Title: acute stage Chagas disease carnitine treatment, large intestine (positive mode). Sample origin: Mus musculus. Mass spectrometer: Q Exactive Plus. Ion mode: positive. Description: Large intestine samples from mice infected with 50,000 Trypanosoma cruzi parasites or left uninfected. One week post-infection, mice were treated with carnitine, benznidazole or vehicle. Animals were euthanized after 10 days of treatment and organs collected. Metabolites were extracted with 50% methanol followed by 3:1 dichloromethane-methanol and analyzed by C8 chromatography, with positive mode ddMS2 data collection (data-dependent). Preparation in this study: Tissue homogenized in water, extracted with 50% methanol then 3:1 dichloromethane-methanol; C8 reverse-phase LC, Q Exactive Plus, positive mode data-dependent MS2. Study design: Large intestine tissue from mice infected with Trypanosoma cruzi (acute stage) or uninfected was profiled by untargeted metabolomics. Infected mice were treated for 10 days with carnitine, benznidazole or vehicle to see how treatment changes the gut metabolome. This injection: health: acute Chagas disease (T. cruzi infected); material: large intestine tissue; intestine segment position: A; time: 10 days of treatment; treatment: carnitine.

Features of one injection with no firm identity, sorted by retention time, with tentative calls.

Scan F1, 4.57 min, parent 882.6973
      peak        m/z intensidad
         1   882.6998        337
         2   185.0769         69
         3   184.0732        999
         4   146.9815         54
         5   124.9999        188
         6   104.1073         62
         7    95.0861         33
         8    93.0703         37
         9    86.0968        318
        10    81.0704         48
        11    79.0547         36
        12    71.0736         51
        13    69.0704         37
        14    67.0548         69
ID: Tentative composition C51H97NO8P+.
Assigned peaks: 67.0548 C5H7+; 81.0704 C6H9+; 86.0968 C5H12N+; 104.1073 C5H14NO+; 124.9999 C2H6O4P+; 184.0732 C5H15NO4P+; 882.6998 C51H97NO8P+ precursor

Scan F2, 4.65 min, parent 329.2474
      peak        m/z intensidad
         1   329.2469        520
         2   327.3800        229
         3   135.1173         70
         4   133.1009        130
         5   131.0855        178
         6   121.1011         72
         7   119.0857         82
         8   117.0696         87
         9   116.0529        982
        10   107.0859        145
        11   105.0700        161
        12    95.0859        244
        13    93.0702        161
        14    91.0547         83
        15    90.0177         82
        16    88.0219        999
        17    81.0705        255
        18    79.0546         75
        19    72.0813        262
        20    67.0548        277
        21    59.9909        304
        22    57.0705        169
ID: Fragments with one fitting formula: 135.1173 C10H15+, 133.1009 C10H13+, 131.0855 C10H11+, 121.1011 C9H13+, 119.0857 C9H11+, 117.0696 C9H9+, 107.0859 C8H11+, 105.0700 C8H9+, 95.0859 C7H11+, 93.0702 C7H9+, 91.0547 C7H7+, 81.0705 C6H9+, 79.0546 C6H7+, 72.0813 C4H10N+, 67.0548 C5H7+, 57.0705 C4H9+. Formula: undetermined. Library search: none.

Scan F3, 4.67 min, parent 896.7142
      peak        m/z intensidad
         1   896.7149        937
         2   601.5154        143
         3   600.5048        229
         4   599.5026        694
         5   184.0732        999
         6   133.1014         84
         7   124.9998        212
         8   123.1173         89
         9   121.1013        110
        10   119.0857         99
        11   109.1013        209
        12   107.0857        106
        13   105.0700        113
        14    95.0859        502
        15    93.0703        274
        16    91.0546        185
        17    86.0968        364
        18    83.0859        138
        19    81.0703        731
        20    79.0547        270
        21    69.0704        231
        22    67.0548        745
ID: Fragments with one fitting formula: 133.1014 C10H13+, 123.1173 C9H15+, 121.1013 C9H13+, 119.0857 C9H11+, 109.1013 C8H13+, 107.0857 C8H11+, 105.0700 C8H9+, 95.0859 C7H11+, 93.0703 C7H9+, 91.0546 C7H7+, 86.0968 C5H12N+, 83.0859 C6H11+, 81.0703 C6H9+, 79.0547 C6H7+, 69.0704 C5H9+, 67.0548 C5H7+. Formula: undetermined. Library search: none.

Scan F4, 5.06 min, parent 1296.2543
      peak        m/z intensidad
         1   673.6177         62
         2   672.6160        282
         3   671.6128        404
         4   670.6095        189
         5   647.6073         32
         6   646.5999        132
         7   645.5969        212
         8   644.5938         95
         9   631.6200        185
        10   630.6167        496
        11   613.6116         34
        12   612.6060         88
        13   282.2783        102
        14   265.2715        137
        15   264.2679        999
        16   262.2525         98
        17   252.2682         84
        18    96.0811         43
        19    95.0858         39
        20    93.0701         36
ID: The ion is C84H163N2O6+. Much of the strong signal is not assigned to this ion.

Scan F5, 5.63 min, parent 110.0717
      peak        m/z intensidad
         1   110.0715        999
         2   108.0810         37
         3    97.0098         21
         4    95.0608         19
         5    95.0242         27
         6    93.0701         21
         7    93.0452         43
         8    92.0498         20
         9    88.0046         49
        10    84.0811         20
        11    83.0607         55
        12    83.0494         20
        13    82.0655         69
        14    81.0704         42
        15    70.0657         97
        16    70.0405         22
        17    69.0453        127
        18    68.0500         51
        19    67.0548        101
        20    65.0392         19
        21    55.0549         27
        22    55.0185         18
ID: The ion is C5H8N3+.

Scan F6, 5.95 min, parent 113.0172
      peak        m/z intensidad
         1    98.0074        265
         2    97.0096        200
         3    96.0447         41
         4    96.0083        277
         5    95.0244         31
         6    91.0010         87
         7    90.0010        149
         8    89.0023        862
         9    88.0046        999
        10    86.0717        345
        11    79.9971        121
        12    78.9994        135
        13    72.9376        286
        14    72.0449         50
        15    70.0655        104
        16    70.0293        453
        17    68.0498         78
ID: Formula: undetermined. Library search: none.

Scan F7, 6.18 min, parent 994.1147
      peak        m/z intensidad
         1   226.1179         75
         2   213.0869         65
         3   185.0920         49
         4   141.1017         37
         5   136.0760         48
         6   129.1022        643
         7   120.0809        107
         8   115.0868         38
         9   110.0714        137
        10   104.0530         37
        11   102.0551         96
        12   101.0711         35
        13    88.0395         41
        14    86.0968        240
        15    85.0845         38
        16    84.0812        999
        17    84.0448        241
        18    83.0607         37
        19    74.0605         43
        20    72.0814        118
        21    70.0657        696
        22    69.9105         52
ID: Fragments with one fitting formula: 120.0809 C8H10N+, 110.0714 C5H8N3+, 102.0551 C4H8NO2+, 86.0968 C5H12N+, 84.0812 C5H10N+, 84.0448 C4H6NO+, 72.0814 C4H10N+, 70.0657 C4H8N+. Formula: undetermined. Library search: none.

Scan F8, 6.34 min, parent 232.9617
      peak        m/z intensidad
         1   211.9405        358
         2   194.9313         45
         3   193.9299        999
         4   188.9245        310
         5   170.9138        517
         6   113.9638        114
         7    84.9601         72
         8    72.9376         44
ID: Reads as inorganic or metal-containing ion.

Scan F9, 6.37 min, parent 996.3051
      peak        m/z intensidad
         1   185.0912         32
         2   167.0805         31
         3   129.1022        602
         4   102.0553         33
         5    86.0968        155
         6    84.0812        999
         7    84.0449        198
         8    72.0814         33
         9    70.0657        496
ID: Fragments with one fitting formula: 86.0968 C5H12N+, 84.0812 C5H10N+, 84.0449 C4H6NO+, 70.0657 C4H8N+. Formula: undetermined. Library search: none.

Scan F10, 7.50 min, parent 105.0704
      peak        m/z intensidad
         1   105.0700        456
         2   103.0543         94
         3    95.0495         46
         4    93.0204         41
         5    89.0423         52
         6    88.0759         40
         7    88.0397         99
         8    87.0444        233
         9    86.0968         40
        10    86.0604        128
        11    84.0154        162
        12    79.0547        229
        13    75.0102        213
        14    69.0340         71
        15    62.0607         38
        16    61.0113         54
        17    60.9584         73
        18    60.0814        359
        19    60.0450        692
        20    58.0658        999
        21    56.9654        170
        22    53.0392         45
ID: Tentative composition C8H9+. Possibly formed in the source. Much of the strong signal is not assigned to this ion.
